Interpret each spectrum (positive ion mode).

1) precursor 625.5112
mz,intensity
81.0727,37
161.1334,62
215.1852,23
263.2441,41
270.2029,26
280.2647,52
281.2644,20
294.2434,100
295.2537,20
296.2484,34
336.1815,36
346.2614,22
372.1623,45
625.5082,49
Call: No formula scored well. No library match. RT = 495 s

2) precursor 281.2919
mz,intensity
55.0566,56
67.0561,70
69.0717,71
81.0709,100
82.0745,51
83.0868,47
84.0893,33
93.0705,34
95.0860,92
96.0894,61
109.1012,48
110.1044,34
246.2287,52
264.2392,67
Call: Fragments with one fitting formula: 81.0709 C6H9+. No formula scored well. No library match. RT = 498 s

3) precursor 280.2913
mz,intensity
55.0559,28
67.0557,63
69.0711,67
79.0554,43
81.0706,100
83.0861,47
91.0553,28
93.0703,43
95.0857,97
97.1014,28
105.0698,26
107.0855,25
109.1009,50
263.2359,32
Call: Fragments with one fitting formula: 79.0554 C6H7+, 69.0711 C5H9+, 67.0557 C5H7+, 55.0559 C4H7+. No formula scored well. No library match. RT = 496 s

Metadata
Source given for the study: unidentified soil organisms
Instrument: TripleTOF 5600
Study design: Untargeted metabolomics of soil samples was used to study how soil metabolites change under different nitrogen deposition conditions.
Method: positive mode, TripleTOF 5600
Material: soil
Study: Nitrogen deposition soil samples
